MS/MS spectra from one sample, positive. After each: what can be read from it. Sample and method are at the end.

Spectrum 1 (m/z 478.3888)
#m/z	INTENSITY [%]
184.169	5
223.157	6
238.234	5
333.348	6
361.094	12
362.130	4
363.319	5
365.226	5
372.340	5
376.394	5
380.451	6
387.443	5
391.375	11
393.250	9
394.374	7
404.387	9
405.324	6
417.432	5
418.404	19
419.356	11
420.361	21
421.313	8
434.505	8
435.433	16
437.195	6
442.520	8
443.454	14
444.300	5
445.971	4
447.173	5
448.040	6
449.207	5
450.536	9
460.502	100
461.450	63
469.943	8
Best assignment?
Tentative composition C29H52NO4+. This scan alone may not settle the call. Observed at 4960 s.

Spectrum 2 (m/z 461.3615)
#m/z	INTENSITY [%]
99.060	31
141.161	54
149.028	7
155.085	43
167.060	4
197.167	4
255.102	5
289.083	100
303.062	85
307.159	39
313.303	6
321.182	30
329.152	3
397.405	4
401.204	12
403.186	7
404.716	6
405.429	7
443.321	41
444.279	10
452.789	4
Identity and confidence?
The ion is C29H49O4+. This scan alone may not settle the call. Much of the strong signal is not assigned to this ion. Observed at 4966 s.

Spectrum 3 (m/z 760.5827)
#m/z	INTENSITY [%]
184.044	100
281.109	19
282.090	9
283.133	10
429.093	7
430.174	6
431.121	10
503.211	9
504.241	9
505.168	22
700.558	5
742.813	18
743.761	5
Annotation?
Fragment formulas: 700.558 C40H79NO6P+, 283.133 C18H19O3+. Tentative composition C42H83NO8P+. Observed at 4968 s.

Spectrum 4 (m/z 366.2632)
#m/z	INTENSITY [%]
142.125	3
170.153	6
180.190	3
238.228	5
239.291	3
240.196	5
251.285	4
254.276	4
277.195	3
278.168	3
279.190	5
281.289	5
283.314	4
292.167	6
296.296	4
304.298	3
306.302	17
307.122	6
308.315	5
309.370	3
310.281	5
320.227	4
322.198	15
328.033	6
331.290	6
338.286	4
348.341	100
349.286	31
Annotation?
Tentative composition C21H36NO4+. This scan alone may not settle the call. Much of the strong signal is not assigned to this ion. Observed at 4969 s.

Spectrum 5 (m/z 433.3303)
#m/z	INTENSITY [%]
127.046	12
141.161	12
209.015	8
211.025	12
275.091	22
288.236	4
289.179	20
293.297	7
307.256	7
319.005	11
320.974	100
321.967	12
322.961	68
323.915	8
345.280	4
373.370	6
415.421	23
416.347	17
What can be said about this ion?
Tentative composition C27H45O4+. This scan alone may not settle the call. Much of the strong signal is not assigned to this ion. Observed at 4970 s.

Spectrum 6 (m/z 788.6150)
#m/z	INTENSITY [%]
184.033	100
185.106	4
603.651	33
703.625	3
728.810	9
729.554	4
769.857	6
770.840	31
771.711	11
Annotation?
Tentative composition C44H87NO8P+. Observed at 4971 s.

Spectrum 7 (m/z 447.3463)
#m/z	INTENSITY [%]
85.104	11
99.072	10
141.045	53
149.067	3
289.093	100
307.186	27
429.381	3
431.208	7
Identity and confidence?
Tentative composition C28H47O4+. This scan alone may not settle the call. Much of the strong signal is not assigned to this ion. Observed at 4975 s.

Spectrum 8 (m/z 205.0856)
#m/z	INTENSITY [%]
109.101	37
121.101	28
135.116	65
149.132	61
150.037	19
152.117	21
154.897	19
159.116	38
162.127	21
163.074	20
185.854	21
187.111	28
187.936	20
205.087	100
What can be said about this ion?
Tentative composition C12H13O3+. This scan alone may not settle the call. Observed at 4975 s.

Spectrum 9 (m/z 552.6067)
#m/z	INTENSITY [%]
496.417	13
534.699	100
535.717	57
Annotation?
Likely inorganic or metal-containing ion. This scan alone may not settle the call. Observed at 4977 s.

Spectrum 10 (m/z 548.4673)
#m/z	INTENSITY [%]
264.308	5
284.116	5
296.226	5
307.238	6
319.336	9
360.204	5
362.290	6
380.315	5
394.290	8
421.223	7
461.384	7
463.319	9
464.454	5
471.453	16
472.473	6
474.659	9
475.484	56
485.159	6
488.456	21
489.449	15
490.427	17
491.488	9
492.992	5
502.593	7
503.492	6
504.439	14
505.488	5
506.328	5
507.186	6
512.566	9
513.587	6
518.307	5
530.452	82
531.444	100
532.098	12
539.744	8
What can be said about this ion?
Neutral losses: NH3 to 531.444. Fragment formulas: 531.444 C34H59O4+, 530.452 C34H60NO3+, 490.427 C31H56NO3+, 471.453 C33H59O+. Tentative composition C34H62NO4+. Observed at 4981 s.

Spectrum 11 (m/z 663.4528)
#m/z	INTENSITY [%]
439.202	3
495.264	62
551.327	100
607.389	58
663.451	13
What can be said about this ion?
Neutral losses: C4H8 to 607.389. Assigned ions: 607.389 C38H56O4P+, 551.327 C34H48O4P+, 495.264 C30H40O4P+. Likely Tris(2,4-di-tert-butylphenyl)phosphate, CC(C)(C)c1ccc(OP(=O)(Oc2ccc(C(C)(C)C)cc2C(C)(C)C)Oc2ccc(C(C)(C)C)cc2C(C)(C)C)c(C(C)(C)C)c1 or a close isomer (C42H63O4P, [M+H]+). Class: Organic phosphoric acids and derivatives. Observed at 4985 s.
Possible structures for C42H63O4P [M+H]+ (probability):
Tris(2,4-di-tert-butylphenyl)phosphate, CC(C)(C)c1ccc(OP(=O)(Oc2ccc(C(C)(C)C)cc2C(C)(C)C)Oc2ccc(C(C)(C)C)cc2C(C)(C)C)c(C(C)(C)C)c1: 0.49
tris(3,5-ditert-butylphenyl) phosphate, CC(C)(C)c1cc(OP(=O)(Oc2cc(C(C)(C)C)cc(C(C)(C)C)c2)Oc2cc(C(C)(C)C)cc(C(C)(C)C)c2)cc(C(C)(C)C)c1: 0.04
other: 0.47

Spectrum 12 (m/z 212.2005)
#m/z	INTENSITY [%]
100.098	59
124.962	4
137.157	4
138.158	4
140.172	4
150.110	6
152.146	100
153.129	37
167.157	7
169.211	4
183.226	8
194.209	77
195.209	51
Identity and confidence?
Tentative composition C13H26NO+. Much of the strong signal is not assigned to this ion. Observed at 4987 s.

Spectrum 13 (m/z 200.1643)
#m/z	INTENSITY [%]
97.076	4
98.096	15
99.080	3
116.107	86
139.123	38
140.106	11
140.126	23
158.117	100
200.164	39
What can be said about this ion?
Neutral losses: C3H6 to 158.117. Peaks explained: 158.117 C8H16NO2+, 116.107 C6H14NO+. C11H22NO2+; most likely C11H21NO2 as [M+H]+. No structure assigned. Observed at 4993 s.

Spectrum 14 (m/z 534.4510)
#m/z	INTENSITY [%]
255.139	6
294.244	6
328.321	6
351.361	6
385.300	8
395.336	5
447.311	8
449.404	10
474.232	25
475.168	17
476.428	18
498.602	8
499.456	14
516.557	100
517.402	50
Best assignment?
Tentative composition C33H60NO4+. This scan alone may not settle the call. Observed at 5000 s.

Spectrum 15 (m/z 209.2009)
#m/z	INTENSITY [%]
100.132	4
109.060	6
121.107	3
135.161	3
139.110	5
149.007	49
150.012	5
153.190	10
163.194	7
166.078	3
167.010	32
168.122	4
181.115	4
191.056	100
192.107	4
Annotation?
The ion is C13H25N2+. This scan alone may not settle the call. Much of the strong signal is not assigned to this ion. Observed at 5004 s.

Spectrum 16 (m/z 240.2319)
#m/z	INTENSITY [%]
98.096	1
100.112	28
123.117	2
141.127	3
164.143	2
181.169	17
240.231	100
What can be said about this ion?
Tentative composition C15H30NO+. Observed at 5004 s.

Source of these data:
Species: Homo sapiens
Acquired on: LTQ Orbitrap Velos
Material: primary lung fibroblasts
Treatment: icMERS-CoV infection
Time: 24 h
Method: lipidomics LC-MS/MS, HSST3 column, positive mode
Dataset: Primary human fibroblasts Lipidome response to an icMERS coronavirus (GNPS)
